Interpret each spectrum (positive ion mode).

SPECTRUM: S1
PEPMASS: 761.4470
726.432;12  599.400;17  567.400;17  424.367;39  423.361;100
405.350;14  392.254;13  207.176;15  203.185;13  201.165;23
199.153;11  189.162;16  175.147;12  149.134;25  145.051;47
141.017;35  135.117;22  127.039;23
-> Ion formula probably C42H65O12+. Observed at 7.0 min.

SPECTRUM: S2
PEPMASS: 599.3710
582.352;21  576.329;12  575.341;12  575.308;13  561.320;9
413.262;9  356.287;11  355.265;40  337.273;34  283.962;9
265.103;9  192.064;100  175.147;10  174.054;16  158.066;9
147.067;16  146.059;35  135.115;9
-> No confident formula. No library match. Observed at 7.0 min.

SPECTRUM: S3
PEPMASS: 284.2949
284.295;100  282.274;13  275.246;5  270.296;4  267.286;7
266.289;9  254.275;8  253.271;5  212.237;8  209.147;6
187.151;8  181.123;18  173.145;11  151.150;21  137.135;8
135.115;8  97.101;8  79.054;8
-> Peaks explained: 212.237 C14H30N+, 79.054 C6H7+. C18H38NO+; most likely C18H37NO as [M+H]+. No structure assigned. Observed at 7.1 min.

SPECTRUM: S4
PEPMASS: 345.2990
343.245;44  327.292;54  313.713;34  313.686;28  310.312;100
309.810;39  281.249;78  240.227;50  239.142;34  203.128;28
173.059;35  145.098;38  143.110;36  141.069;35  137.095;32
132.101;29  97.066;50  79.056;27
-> Ion formula probably C20H41O4+. A better scan would help confirm this. Some main peaks are unassigned, so the spectrum may be mixed. Observed at 7.4 min.

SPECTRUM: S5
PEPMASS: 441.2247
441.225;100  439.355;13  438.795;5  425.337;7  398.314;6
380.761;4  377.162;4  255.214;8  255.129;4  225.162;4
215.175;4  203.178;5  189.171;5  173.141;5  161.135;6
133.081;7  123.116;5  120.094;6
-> Ion formula probably C24H34NaO6+. Observed at 8.0 min.

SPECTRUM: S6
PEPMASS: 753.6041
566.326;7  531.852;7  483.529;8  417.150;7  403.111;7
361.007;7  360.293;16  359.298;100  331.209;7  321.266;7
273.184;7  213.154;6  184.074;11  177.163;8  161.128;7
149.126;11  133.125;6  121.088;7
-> Ion formula probably C48H81O6+. A better scan would help confirm this. Some main peaks are unassigned, so the spectrum may be mixed. Observed at 8.1 min.

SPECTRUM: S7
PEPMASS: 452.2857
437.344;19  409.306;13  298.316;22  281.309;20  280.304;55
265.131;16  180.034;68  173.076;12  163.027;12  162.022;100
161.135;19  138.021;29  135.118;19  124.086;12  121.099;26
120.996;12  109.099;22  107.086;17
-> Low-mass fragments fit 124.086 C6H10N3+. No confident formula. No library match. Observed at 8.1 min.

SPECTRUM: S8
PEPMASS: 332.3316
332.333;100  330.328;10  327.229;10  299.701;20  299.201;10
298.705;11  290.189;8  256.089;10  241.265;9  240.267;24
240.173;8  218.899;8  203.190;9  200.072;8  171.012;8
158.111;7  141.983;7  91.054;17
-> Ion formula probably C23H42N+. Observed at 8.3 min.

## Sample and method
Species: Mus musculus
Acquired on: maXis
Data set: CalTech murine model autism study
Tags: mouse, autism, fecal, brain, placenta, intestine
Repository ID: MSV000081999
